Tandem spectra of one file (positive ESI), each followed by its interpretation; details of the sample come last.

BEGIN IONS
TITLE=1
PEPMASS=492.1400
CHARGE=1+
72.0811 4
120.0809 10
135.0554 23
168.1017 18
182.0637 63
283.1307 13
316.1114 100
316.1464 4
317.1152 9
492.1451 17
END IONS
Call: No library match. Tentative formulas, best first: C20H27N3NaO8S+ (93% of fragment height). Small ions: 120.0809 C8H10N+. tR 98 s.

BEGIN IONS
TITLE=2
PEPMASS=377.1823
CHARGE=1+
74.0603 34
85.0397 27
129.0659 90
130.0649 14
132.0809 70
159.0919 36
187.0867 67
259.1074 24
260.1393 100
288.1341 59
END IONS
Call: [M+H]+ of C18H24N4O5; a weak lead is CC(NC(=O)C(Cc1c[nH]c2ccccc12)NC(=O)C(N)C(C)O)C(=O)O or something close to it. tR 101 s.
Assigned peaks: 74.0603 C3H8NO+; 85.0397 C3H5N2O+; 129.0659 C5H9N2O2+; 130.0649 C9H8N+; 132.0809 C9H10N+; 159.0919 C10H11N2+; 187.0867 C11H11N2O+ (C7H14N2O4 lost); 259.1074 C14H15N2O3+ (C4H10N2O2 lost); 260.1393 C14H18N3O2+ (C4H7NO3 lost); 288.1341 C15H18N3O3+ (C3H7NO2 lost)
Candidates for C18H24N4O5 [M+H]+, with the chance of each: CC(NC(=O)C(Cc1c[nH]c2ccccc12)NC(=O)C(N)C(C)O)C(=O)O 0.56; other 0.44

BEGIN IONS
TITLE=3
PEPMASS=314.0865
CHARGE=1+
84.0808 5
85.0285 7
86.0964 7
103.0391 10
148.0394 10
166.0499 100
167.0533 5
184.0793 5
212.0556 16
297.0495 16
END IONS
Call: [M+H]+ of C13H15NO8; a weak lead is CC(O)(CC(Nc1cc(C(=O)O)ccc1O)C(=O)O)C(=O)O or something close to it. tR 102 s.
Assigned peaks: 84.0808 C5H10N+; 85.0285 C4H5O2+; 86.0964 C5H12N+; 103.0391 C4H7O3+; 148.0394 C8H6NO2+ (C5H10O6 lost); 166.0499 C8H8NO3+ (C5H8O5 lost); 212.0556 C9H10NO5+ (C4H6O3 lost)
Candidates for C13H15NO8 [M+H]+, with the chance of each: CC(O)(CC(Nc1cc(C(=O)O)ccc1O)C(=O)O)C(=O)O 0.17; other 0.83

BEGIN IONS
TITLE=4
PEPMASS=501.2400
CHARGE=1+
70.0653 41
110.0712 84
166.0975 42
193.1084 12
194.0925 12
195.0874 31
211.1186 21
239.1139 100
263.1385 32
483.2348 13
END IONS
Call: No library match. Tentative formulas, best first: C18H37N4O12+ (89% of fragment height). Small ions: 166.0975 C8H12N3O+, 110.0712 C5H8N3+, 70.0653 C4H8N+. Possible markers: 110.0712 (histidine immonium), 70.0653 (proline immonium). tR 106 s.

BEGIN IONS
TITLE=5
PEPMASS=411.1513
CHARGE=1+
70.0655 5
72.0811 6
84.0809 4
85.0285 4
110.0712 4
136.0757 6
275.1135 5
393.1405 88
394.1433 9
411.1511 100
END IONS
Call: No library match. Tentative formulas, best first: C17H23N4O8+ (89% of fragment height); C18H27N4O3S2+ (89% of fragment height). Neutral losses: H2O to 393.1405. Small ions: 136.0757 C8H10NO+, 72.0811 C4H10N+, 70.0655 C4H8N+. tR 107 s.

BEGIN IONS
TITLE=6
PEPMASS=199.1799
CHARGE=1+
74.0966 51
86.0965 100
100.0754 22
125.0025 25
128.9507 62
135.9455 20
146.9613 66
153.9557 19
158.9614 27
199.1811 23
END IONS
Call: Ion formula probably C11H23N2O+. Possibly formed in the source. Some main peaks are unassigned, so the spectrum may be mixed. tR 107 s.

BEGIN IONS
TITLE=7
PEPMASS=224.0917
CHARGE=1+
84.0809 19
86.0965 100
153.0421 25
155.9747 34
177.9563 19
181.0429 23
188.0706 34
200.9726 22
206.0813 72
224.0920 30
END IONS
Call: The ion is C11H14NO4+. Possibly formed in the source. tR 110 s.

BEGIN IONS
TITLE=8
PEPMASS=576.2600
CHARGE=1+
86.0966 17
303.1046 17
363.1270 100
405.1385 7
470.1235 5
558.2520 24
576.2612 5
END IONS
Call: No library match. Tentative formulas, best first: C24H43NNaO13+ (92% of fragment height). Small ions: 86.0966 C5H12N+. Possible markers: 86.0966 (leucine or isoleucine immonium). tR 111 s.

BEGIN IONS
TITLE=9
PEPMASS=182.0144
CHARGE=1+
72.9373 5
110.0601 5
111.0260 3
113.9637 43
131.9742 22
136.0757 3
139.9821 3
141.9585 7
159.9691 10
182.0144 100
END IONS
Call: Reads as inorganic or metal-containing ion. tR 115 s.

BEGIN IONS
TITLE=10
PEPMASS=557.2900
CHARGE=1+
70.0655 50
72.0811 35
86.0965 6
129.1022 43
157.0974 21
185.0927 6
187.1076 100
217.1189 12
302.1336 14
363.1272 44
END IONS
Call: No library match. No formula scored well. Small ions: 157.0974 C7H13N2O2+, 129.1022 C6H13N2O+, 86.0965 C5H12N+, 72.0811 C4H10N+, 70.0655 C4H8N+. Possible markers: 70.0655 (proline immonium). tR 115 s.

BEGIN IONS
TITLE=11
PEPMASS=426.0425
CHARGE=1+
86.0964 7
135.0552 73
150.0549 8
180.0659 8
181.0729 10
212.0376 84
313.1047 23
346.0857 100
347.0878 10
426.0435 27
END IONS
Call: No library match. Tentative formulas, best first: C16H16N3O7S2+ (98% of fragment height). Top candidate: [M+H]+ of C16H15N3O7S2. If C16H16N3O7S2+: peaks explained: 346.0857 C16H16N3O4S+, 212.0376 C9H10NO3S+, 180.0659 C9H10NO3+, 150.0549 C8H8NO2+, 135.0552 C7H7N2O+. Neutral losses: SO3 to 346.0857. tR 118 s.

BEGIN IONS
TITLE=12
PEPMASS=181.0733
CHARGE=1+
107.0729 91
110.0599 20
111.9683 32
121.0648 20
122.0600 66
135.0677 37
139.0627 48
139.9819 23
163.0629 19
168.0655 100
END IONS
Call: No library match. No formula scored well. Neutral losses: H2O to 163.0629, C2H2O to 139.0627, CH2O2 to 135.0677, C2H2O3 to 107.0729. Small ions: 168.0655 C8H10NO3+, 122.0600 C7H8NO+, 121.0648 C8H9O+, 110.0599 C6H8NO+. tR 120 s.

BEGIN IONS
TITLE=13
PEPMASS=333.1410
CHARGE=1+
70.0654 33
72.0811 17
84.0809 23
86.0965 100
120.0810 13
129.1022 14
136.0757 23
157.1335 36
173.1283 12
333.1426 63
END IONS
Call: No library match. Tentative formulas, best first: C12H21N4O7+ (89% of fragment height). Top candidate: [M+H]+ of C12H20N4O7. If C12H21N4O7+: main product ions: 173.1283 C8H17N2O2+, 157.1335 C8H17N2O+, 136.0757 C8H10NO+, 129.1022 C6H13N2O+, 120.0810 C8H10N+, 86.0965 C5H12N+, 84.0809 C5H10N+, 72.0811 C4H10N+, 70.0654 C4H8N+. tR 121 s.

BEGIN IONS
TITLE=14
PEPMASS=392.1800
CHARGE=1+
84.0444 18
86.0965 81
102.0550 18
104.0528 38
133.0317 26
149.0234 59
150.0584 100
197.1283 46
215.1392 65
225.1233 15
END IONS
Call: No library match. No formula scored well. Small ions: 102.0550 C4H8NO2+, 86.0965 C5H12N+, 84.0444 C4H6NO+. Possible markers: 86.0965 (leucine or isoleucine immonium), 84.0444 (glutamate or glutamine fragment). tR 122 s.

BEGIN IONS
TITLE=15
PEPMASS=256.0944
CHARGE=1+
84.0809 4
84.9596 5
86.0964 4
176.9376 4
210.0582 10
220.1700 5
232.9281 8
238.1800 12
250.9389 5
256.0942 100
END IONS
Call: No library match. No formula scored well. Small ions: 86.0964 C5H12N+, 84.0809 C5H10N+. Possible markers: 86.0964 (leucine or isoleucine immonium), 84.0809 (lysine or pipecolate immonium). tR 123 s.

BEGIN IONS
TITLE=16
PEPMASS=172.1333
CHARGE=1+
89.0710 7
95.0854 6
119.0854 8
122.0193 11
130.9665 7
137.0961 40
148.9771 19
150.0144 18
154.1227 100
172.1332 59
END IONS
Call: [M+H]+ of C9H17NO2; probably gabapentin, NCC1(CC(=O)O)CCCCC1 or a near isomer. tR 123 s.
Assigned peaks: 95.0854 C7H11+ (C2H7NO2 lost); 119.0854 C9H11+ (2 H2O + NH3 lost); 137.0961 C9H13O+ (H2O + NH3 lost); 154.1227 C9H16NO+ (H2O lost); 172.1332 C9H18NO2+ (precursor)
Candidates for C9H17NO2 [M+H]+, with the chance of each: gabapentin, NCC1(CC(=O)O)CCCCC1 0.47; other 0.53

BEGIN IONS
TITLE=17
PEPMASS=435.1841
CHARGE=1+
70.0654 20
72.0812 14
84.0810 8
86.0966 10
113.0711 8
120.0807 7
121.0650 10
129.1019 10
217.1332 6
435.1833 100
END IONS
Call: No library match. No formula scored well. Small ions: 121.0650 C8H9O+, 120.0807 C8H10N+, 113.0711 C5H9N2O+, 86.0966 C5H12N+, 84.0810 C5H10N+, 72.0812 C4H10N+, 70.0654 C4H8N+. Possible markers: 120.0807 (phenylalanine immonium), 86.0966 (leucine or isoleucine immonium), 84.0810 (lysine or pipecolate immonium). tR 124 s.

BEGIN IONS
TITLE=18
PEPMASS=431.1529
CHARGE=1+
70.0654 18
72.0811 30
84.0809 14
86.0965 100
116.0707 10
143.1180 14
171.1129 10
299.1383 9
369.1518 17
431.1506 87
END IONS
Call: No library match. No formula scored well. Small ions: 171.1129 C8H15N2O2+, 143.1180 C7H15N2O+, 116.0707 C5H10NO2+, 86.0965 C5H12N+, 84.0809 C5H10N+, 72.0811 C4H10N+, 70.0654 C4H8N+. Possible markers: 86.0965 (leucine or isoleucine immonium), 70.0654 (proline immonium). tR 126 s.

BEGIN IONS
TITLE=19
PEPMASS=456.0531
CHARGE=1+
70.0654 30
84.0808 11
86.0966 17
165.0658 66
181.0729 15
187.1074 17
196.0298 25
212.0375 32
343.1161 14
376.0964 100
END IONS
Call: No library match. Tentative formulas, best first: C17H18N3O8S2+ (100% of fragment height). Top candidate: [M+H]+ of C17H17N3O8S2. If C17H18N3O8S2+: main product ions: 376.0964 C17H18N3O5S+, 212.0375 C9H10NO3S+, 165.0658 C8H9N2O2+, 86.0966 C5H12N+, 84.0808 C5H10N+, 70.0654 C4H8N+. Neutral losses: SO3 to 376.0964. tR 128 s.

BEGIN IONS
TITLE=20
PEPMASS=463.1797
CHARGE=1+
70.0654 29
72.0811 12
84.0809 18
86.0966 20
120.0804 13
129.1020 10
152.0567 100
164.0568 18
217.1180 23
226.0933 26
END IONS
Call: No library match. No formula scored well. Small ions: 164.0568 C6H6N5O+, 129.1020 C6H13N2O+, 120.0804 C8H10N+, 86.0966 C5H12N+, 84.0809 C5H10N+, 72.0811 C4H10N+, 70.0654 C4H8N+. Possible markers: 86.0966 (leucine or isoleucine immonium), 84.0809 (lysine or pipecolate immonium), 70.0654 (proline immonium). tR 128 s.

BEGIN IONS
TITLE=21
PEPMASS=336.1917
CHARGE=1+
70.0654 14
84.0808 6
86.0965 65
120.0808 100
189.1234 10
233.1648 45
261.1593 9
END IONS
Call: [M+H]+ of C17H25N3O4; a weak lead is Phe-Leu-Gly, CC(C)CC(NC(=O)C(N)Cc1ccccc1)C(=O)NCC(=O)O or something close to it. tR 130 s.
Assigned peaks: 70.0654 C4H8N+; 84.0808 C5H10N+; 86.0965 C5H12N+; 120.0808 C8H10N+; 189.1234 C8H17N2O3+ (C9H9NO lost); 233.1648 C14H21N2O+ (C3H5NO3 lost); 261.1593 C15H21N2O2+ (C2H5NO2 lost)

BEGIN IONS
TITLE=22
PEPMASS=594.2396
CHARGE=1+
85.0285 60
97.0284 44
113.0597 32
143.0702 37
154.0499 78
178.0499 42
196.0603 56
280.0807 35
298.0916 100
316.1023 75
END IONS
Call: C25H40NO15+; most likely C25H39NO15 as [M+H]+. No structure assigned. tR 136 s.
Assigned peaks: 85.0285 C4H5O2+; 97.0284 C5H5O2+; 113.0597 C6H9O2+; 143.0702 C7H11O3+; 154.0499 C7H8NO3+; 178.0499 C9H8NO3+; 196.0603 C9H10NO4+; 280.0807 C13H14NO6+; 298.0916 C13H16NO7+; 316.1023 C13H18NO8+

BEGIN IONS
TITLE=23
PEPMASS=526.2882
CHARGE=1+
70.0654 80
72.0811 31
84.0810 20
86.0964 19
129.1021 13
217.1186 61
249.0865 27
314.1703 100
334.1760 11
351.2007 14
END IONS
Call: Ion formula probably C24H40N5O8+. tR 140 s.
Assigned peaks: 70.0654 C4H8N+; 72.0811 C4H10N+; 84.0810 C5H10N+; 86.0964 C5H12N+; 129.1021 C6H13N2O+; 217.1186 C9H17N2O4+; 249.0865 C12H13N2O4+; 314.1703 C14H24N3O5+; 334.1760 C17H24N3O4+ (C7H16N2O4 lost); 351.2007 C16H31O8+ (C8H9N5 lost)

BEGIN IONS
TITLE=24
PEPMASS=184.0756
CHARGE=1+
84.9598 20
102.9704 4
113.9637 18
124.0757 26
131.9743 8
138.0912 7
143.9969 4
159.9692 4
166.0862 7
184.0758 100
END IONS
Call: Ion formula probably C12H10NO+. tR 141 s.

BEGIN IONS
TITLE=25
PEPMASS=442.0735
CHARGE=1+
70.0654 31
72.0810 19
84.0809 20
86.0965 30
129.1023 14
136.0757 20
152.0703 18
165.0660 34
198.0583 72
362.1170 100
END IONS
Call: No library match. Tentative formulas, best first: C17H20N3O7S2+ (100% of fragment height). Top candidate: [M+H]+ of C17H19N3O7S2. If C17H20N3O7S2+: fragments: 362.1170 C17H20N3O4S+, 198.0583 C9H12NO2S+, 165.0660 C8H9N2O2+, 152.0703 C8H10NO2+, 136.0757 C8H10NO+, 129.1023 C6H13N2O+, 86.0965 C5H12N+, 84.0809 C5H10N+, 72.0810 C4H10N+, 70.0654 C4H8N+. Neutral losses: SO3 to 362.1170. tR 142 s.

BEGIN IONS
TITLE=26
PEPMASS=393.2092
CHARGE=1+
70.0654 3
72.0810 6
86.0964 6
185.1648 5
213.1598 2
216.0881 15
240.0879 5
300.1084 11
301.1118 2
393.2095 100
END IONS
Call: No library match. No formula scored well. Small ions: 86.0964 C5H12N+, 72.0810 C4H10N+, 70.0654 C4H8N+. Possible markers: 86.0964 (leucine or isoleucine immonium), 70.0654 (proline immonium). tR 145 s.

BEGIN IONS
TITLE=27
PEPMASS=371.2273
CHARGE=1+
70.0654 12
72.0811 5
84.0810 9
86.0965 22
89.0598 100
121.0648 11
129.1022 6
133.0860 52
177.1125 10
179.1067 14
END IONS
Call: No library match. No formula scored well. Small ions: 133.0860 C6H13O3+, 129.1022 C6H13N2O+, 121.0648 C8H9O+, 89.0598 C4H9O2+, 86.0965 C5H12N+, 84.0810 C5H10N+, 72.0811 C4H10N+, 70.0654 C4H8N+. Possible markers: 133.0860 (polyethylene glycol unit), 89.0598 (polyethylene glycol unit), 86.0965 (leucine or isoleucine immonium). tR 146 s.

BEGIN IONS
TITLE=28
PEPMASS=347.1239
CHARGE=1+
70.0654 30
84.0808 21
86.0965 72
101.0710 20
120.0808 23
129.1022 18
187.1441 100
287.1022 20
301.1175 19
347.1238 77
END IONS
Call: Ion formula probably C17H19N2O6+. tR 149 s.
Assigned peaks: 70.0654 C4H8N+; 84.0808 C5H10N+; 86.0965 C5H12N+; 101.0710 C4H9N2O+; 120.0808 C8H10N+; 129.1022 C6H13N2O+; 287.1022 C15H15N2O4+ (C2H4O2 lost); 301.1175 C16H17N2O4+ (CH2O2 lost); 347.1238 C17H19N2O6+ (precursor)

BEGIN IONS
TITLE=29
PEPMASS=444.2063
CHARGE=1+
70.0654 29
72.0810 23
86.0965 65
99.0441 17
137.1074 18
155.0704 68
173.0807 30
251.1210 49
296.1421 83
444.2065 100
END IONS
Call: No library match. No formula scored well. Small ions: 155.0704 C8H11O3+, 137.1074 C8H13N2+, 99.0441 C5H7O2+, 86.0965 C5H12N+, 72.0810 C4H10N+, 70.0654 C4H8N+. Possible markers: 86.0965 (leucine or isoleucine immonium), 70.0654 (proline immonium). tR 149 s.

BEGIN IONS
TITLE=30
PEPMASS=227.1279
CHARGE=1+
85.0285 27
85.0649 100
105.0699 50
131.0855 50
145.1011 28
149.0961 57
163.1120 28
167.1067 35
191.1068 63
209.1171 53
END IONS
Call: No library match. No formula scored well. Neutral losses: H2O to 209.1171, 2 H2O to 191.1068, C2H4O2 to 167.1067, CH2O2 + H2O to 163.1120. Small ions: 163.1120 C11H15O+, 149.0961 C10H13O+, 105.0699 C8H9+, 85.0649 C5H9O+, 85.0285 C4H5O2+. tR 149 s.

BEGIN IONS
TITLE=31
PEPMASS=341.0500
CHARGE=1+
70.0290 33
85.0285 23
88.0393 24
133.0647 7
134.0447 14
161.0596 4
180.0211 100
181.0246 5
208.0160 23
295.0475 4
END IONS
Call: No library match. No formula scored well. Small ions: 88.0393 C3H6NO2+, 85.0285 C4H5O2+, 70.0290 C3H4NO+. tR 150 s.

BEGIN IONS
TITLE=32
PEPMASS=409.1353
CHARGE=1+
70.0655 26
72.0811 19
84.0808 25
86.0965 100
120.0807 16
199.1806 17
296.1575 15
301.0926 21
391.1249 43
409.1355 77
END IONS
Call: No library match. Tentative formulas, best first: C17H21N4O8+ (79% of fragment height). Top candidate: [M+H]+ of C17H20N4O8. If C17H21N4O8+: peaks explained: 391.1249 C17H19N4O7+, 120.0807 C8H10N+, 86.0965 C5H12N+, 84.0808 C5H10N+, 72.0811 C4H10N+, 70.0655 C4H8N+. Neutral losses: H2O to 391.1249. tR 152 s.

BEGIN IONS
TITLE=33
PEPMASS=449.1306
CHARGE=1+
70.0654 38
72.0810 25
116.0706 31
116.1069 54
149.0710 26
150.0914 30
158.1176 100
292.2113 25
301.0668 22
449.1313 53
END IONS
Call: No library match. Tentative formulas, best first: C20H25N4O4S2+ (95% of fragment height); C19H21N4O9+ (84% of fragment height). Small ions: 158.1176 C8H16NO2+, 150.0914 C9H12NO+, 116.1069 C6H14NO+, 116.0706 C5H10NO2+, 72.0810 C4H10N+, 70.0654 C4H8N+. Possible markers: 70.0654 (proline immonium). tR 156 s.

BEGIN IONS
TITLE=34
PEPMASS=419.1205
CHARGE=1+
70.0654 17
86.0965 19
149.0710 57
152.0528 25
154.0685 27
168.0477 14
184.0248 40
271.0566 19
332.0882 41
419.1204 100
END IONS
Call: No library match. Tentative formulas, best first: C19H23N4O3S2+ (100% of fragment height). Top candidate: [M+H]+ of C19H22N4O3S2. If C19H23N4O3S2+: fragment formulas: 332.0882 C16H18N3OS2+, 271.0566 C11H15N2O2S2+, 184.0248 C8H10NS2+, 168.0477 C8H10NOS+, 154.0685 C8H12NS+, 152.0528 C8H10NS+, 149.0710 C8H9N2O+, 86.0965 C5H12N+, 70.0654 C4H8N+. tR 159 s.

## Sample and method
Sample origin: Homo sapiens
Instrument: Q Exactive
Preparation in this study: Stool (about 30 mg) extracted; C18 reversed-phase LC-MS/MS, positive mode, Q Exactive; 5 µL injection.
Clinical group: inflammatory bowel disease
Material: feces
Method: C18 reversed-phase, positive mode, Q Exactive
Study: SEED - Hyperbaric
